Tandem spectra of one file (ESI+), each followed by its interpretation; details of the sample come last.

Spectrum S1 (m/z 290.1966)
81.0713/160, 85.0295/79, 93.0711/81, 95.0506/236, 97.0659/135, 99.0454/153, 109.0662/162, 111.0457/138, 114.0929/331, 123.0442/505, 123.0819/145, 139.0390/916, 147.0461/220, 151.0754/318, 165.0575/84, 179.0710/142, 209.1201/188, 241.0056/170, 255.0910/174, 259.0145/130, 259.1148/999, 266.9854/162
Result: No formula scored well. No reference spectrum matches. Elutes at 1.1 min.

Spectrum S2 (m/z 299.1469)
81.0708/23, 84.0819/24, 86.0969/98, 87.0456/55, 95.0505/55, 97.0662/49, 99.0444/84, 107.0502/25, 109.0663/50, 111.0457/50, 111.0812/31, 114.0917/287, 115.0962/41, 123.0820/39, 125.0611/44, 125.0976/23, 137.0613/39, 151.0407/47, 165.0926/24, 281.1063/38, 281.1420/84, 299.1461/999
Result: Small ions: 114.0917 C6H12NO+, 111.0812 C7H11O+, 99.0444 C5H7O2+, 86.0969 C5H12N+. No formula scored well. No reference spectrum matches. Elutes at 1.1 min.

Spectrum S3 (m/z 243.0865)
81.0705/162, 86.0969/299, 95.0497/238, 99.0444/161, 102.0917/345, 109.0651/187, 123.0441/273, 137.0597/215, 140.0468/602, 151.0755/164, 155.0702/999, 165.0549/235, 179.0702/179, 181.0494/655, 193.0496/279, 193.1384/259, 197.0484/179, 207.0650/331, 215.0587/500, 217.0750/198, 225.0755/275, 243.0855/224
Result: Mass differences fit H2O to 225.0755, 2 H2O to 207.0650, CH2O2 + H2O to 179.0702. Small ions: 155.0702 C8H11O3+, 123.0441 C7H7O2+, 109.0651 C7H9O+, 99.0444 C5H7O2+, 95.0497 C6H7O+, 81.0705 C6H9+. No formula scored well. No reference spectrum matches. Elutes at 1.2 min.

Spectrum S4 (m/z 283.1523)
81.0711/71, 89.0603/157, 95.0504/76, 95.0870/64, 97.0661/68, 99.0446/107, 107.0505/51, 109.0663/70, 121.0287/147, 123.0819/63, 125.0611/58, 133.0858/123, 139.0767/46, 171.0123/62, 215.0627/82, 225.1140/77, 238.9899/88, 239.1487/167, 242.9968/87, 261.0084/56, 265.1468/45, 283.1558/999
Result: Small ions: 133.0858 C6H13O3+, 99.0446 C5H7O2+, 89.0603 C4H9O2+. No formula scored well. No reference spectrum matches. Elutes at 1.2 min.

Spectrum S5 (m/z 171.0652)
79.0548/125 C6H7+, 81.0704/125 C6H9+, 83.0133/70 C4H3O2+, 83.0497/192 C5H7O+, 89.0714/83, 95.0496/66 C6H7O+, 97.0652/270 C6H9O+, 107.0494/67 C7H7O+, 107.0859/103, 109.0651/155 C7H9O+, 111.0443/999 C6H7O2+, 112.0476/88, 113.0599/94 C6H9O2+, 125.0598/445 C7H9O2+, 125.0961/76, 127.0754/67 C7H11O2+, 135.0441/66 C8H7O2+, 143.0703/173 C7H11O3+, 148.9769/83, 153.0546/321 C8H9O3+, 153.0906/93, 171.0650/179 C8H11O4+ (precursor)
Result: Composition C8H11O4+; not identified further. A better scan would help confirm this. Elutes at 1.2 min.

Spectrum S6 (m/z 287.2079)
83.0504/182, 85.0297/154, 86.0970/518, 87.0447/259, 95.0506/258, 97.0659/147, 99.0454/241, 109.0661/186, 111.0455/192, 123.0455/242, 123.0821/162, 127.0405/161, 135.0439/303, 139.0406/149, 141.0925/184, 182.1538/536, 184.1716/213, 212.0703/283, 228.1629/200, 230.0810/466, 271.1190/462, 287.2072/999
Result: Small ions: 87.0447 C4H7O2+, 86.0970 C5H12N+. No formula scored well. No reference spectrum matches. Elutes at 1.2 min.

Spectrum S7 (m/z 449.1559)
84.0449/132 C4H6NO+, 101.0723/31, 123.0442/105 C7H7O2+, 130.0499/683 C5H8NO3+, 131.0547/33, 139.0391/57 C7H7O3+, 147.0445/55 C9H7O2+, 147.0763/999 C5H11N2O3+, 148.0803/55, 151.0389/294 C8H7O3+, 152.0444/15, 163.0410/35, 165.0565/42, 181.0515/36, 188.0722/11, 193.0522/36, 217.0888/10, 285.0794/32, 303.0530/30, 303.0860/579 C16H15O6+, 304.0893/119
Result: Likely formula C21H24N2O9 ([M+H]+, ion C21H25N2O9+). Elutes at 1.2 min.
Chance of each structure for C21H24N2O9 [M+H]+: NC(=O)CCC(NCc1c(O)cc(O)c2c1OC(c1ccc(O)c(O)c1)C(O)C2)C(=O)O (in silico): 15%; not listed: 85%

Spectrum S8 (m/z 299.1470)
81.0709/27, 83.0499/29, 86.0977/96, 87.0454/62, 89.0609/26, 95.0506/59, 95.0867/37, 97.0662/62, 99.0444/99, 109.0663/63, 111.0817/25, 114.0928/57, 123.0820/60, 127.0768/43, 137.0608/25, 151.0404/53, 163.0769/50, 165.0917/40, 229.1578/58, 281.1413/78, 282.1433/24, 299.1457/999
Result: Small ions: 99.0444 C5H7O2+, 83.0499 C5H7O+. No formula scored well. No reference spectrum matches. Elutes at 1.2 min.

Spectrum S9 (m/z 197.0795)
79.0548/237 C6H7+, 81.0704/273 C6H9+, 91.0548/405 C7H7+, 93.0704/453 C7H9+, 95.0496/999 C6H7O+, 99.0445/370 C5H7O2+, 109.0651/586 C7H9O+, 111.0807/322 C7H11O+, 121.0651/238 C8H9O+, 123.0444/303 C7H7O2+, 123.0806/302, 135.0805/535, 137.0598/578 C8H9O2+, 139.0405/249, 139.0753/517 C8H11O2+, 140.0468/549, 151.0753/607, 153.0909/512, 155.0702/287 C8H11O3+, 179.0695/465, 181.0853/592, 197.0789/660 C8H14NaO4+ (precursor)
Result: Ion formula probably C8H14NaO4+. A better scan would help confirm this. Elutes at 1.2 min.

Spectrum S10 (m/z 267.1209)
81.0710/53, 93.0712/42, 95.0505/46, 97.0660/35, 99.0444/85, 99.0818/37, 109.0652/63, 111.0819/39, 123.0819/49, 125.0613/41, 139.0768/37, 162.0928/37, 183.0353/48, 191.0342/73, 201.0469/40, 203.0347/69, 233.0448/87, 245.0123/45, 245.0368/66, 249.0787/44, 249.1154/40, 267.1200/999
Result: Ion formula probably C12H20NaO5+. A better scan would help confirm this. Elutes at 1.2 min.

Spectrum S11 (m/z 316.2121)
81.0712/34, 84.0813/75 C5H10N+, 85.0291/53 C4H5O2+, 85.0652/62 C5H9O+, 86.0969/66 C5H12N+, 87.0453/47, 95.0505/34, 97.0652/54 C6H9O+, 99.0443/78 C5H7O2+, 102.0928/46, 115.0390/47 C5H7O3+, 121.0663/33, 123.1182/33, 141.0911/56 C8H13O2+, 149.0597/81 C9H9O2+, 150.0629/66, 155.0717/28, 159.0652/194 C7H11O4+, 176.0917/235 C7H14NO4+, 216.1229/878 C10H18NO4+, 217.1262/125, 316.2115/999 C16H30NO5+ (precursor)
Result: Tentatively COC(=O)CCC(=O)OCCN1C(C)(C)CC(O)CC1(C)C (C16H29NO5, [M+H]+). Elutes at 1.2 min.
Chance of each structure for C16H29NO5 [M+H]+: COC(=O)CCC(=O)OCCN1C(C)(C)CC(O)CC1(C)C: 62%; C=C(CC(=O)OC)OOCCN1C(C)(C)CC(O)CC1(C)C: 6%; COC(=O)CCC(=O)OCCN1C(C)(C)CCC(O)C1(C)C: 3%; not listed: 29%

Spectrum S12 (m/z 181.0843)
83.0497/157 C5H7O+, 93.0703/338 C7H9+, 95.0496/462 C6H7O+, 95.0860/189 C7H11+, 97.0652/209 C6H9O+, 99.0444/366 C5H7O2+, 109.0651/204 C7H9O+, 113.9639/554, 121.0649/215 C8H9O+, 123.0443/397, 123.0806/791, 125.0598/177 C7H9O2+, 131.9743/257, 135.0805/327, 137.0597/192, 137.0961/159, 139.0753/215 C8H11O2+, 159.9691/143, 163.0751/236, 165.0182/733, 165.0909/315, 181.0844/999 C8H14NaO3+ (precursor)
Result: Ion formula probably C8H14NaO3+. The call may need more than this one scan. Elutes at 1.2 min.

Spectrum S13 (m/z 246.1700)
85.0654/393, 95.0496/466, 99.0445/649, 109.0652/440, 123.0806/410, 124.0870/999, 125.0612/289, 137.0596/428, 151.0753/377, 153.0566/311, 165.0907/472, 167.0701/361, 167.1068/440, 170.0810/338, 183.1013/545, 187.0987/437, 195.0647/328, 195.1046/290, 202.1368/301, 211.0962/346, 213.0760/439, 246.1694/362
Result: Composition C12H24NO4+; not identified further. Elutes at 1.2 min.

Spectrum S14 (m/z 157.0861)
79.0548/85 C6H7+, 81.0704/151 C6H9+, 84.0449/135, 93.0703/440 C7H9+, 95.0496/78 C6H7O+, 95.0860/158 C7H11+, 97.0080/93, 97.0652/999 C6H9O+, 99.0444/653 C5H7O2+, 99.0808/189 C6H11O+, 106.9922/134, 111.0807/660 C7H11O+, 112.0839/63, 115.0468/84, 121.0648/70 C8H9O+, 125.0026/252, 128.9508/116, 139.0753/711 C8H11O2+, 140.0786/74, 141.0909/238, 146.9613/78, 157.0859/563 C8H13O3+ (precursor)
Result: Composition C8H13O3+; not identified further. A better scan would help confirm this. Elutes at 1.1 min.

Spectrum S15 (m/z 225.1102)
93.0703/130 C7H9+, 95.0506/180, 97.0653/101 C6H9O+, 99.0444/156 C5H7O2+, 107.0858/118 C8H11+, 109.0650/142 C7H9O+, 109.1016/107 C8H13+, 111.0807/373 C7H11O+, 113.0600/122 C6H9O2+, 114.0916/807, 123.0806/170, 135.0806/105 C9H11O+, 139.0754/107 C8H11O2+, 139.1134/102, 149.0961/117 C10H13O+, 151.0754/127 C9H11O2+, 151.1117/114 C10H15O+, 167.0724/115, 179.0726/102, 181.0884/122, 207.1037/131, 225.1095/999 C10H18NaO4+ (precursor)
Result: Ion formula probably C10H18NaO4+. Elutes at 1.2 min.
Chance of each structure for C10H18O4 [M+Na]+: Sebacic acid, O=C(O)CCCCCCCCC(=O)O: 12%; not listed: 88%

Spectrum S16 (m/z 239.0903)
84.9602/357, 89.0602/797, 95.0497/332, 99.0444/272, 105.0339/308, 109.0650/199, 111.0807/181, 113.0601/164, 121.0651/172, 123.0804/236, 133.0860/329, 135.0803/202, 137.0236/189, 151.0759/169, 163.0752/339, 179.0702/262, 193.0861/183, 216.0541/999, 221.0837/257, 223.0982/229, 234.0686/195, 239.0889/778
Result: Mass differences fit CH2O2 to 193.0861, C2H4O2 to 179.0702. Small ions: 151.0759 C9H11O2+, 135.0803 C9H11O+, 133.0860 C6H13O3+, 121.0651 C8H9O+, 113.0601 C6H9O2+, 111.0807 C7H11O+, 109.0650 C7H9O+, 99.0444 C5H7O2+, 95.0497 C6H7O+, 89.0602 C4H9O2+. No formula scored well. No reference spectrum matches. Elutes at 1.1 min.

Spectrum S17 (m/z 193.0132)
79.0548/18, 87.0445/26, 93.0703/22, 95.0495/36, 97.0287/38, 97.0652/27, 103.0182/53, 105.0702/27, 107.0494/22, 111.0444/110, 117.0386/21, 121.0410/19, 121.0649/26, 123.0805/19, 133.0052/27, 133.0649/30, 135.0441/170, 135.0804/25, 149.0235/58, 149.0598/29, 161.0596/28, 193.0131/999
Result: Ion formula probably C9H5O5+. The call may need more than this one scan. Elutes at 1.2 min.

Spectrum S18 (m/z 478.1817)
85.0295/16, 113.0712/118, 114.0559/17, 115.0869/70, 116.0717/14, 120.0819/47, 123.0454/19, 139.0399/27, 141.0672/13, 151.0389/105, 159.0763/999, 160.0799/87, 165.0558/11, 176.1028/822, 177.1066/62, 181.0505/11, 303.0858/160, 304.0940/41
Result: Small ions: 159.0763 C6H11N2O3+, 115.0869 C5H11N2O+, 113.0712 C5H9N2O+. No formula scored well. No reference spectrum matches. Elutes at 1.2 min.

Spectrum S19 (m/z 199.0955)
81.0704/167 C6H9+, 93.0704/206 C7H9+, 95.0496/749 C6H7O+, 97.0652/145 C6H9O+, 99.0445/223 C5H7O2+, 107.0858/132 C8H11+, 109.0651/221 C7H9O+, 111.0808/165 C7H11O+, 113.0600/216 C6H9O2+, 123.0443/293 C7H7O2+, 123.0821/118, 135.0804/299 C9H11O+, 137.0597/175 C8H9O2+, 139.0753/234 C8H11O2+, 140.0468/999 C7H8O3+•, 141.0551/276 C7H9O3+, 153.0930/320, 155.0703/557 C8H11O3+, 163.0754/127 C10H11O2+, 181.0856/244 C10H13O3+, 183.0652/145 C9H11O4+, 199.0978/275 C10H15O4+ (precursor)
Result: Likely formula C10H14O4 ([M+H]+, ion C10H15O4+). A better scan would help confirm this. Elutes at 1.1 min.

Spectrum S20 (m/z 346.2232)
81.0711/51, 84.0456/18, 84.0821/66, 85.0297/18, 86.0977/46, 97.0661/15, 99.0452/16, 102.0917/999 C5H12NO+, 103.0962/58, 118.1217/12, 123.0451/16, 123.1170/173 C9H15+, 124.1211/19, 128.1088/39, 141.0923/14, 145.0513/64, 151.0405/23, 151.0773/62, 184.1715/20, 230.1075/19, 238.9665/15, 346.2222/556 C17H32NO6+ (precursor)
Result: Ion formula probably C17H32NO6+. The call may need more than this one scan. Elutes at 1.2 min.
Chance of each structure for C17H31NO6 [M+H]+: CC1(C)CC(O)CC(C)(C)N1CCOC(=O)CCC(=O)OCCO (in silico): 9%; COC(=O)CC(OCCN1C(C)(C)CC(O)CC1(C)C)C(=O)OC: 3%; not listed: 88%

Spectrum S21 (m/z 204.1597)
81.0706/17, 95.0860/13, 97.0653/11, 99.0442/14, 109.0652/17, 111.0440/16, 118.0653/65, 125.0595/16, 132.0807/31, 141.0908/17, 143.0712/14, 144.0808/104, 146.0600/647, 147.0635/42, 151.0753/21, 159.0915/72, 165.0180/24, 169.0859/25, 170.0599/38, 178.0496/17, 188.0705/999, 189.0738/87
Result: Ion formula probably C10H22NO3+. A better scan would help confirm this. Some main peaks are unassigned, so the spectrum may be mixed. Elutes at 1.2 min.

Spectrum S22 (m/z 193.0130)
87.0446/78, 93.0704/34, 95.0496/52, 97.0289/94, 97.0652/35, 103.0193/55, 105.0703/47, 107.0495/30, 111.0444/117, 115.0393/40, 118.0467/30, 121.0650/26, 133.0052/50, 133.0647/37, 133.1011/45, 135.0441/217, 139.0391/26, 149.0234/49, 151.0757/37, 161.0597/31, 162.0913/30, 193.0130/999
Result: Ion formula probably C9H5O5+. The call may need more than this one scan. Elutes at 1.1 min.

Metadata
Source given for the study: Bike
MS platform: Q Exactive
Study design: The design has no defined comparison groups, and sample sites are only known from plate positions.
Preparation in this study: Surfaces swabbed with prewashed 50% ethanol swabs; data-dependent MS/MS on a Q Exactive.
Material: swab of bike, helmet or lock surface
Extract: 50% ethanol swab
Setting: bike and helmet surfaces
Data set: Wide MS Course Human Habitat Group 1
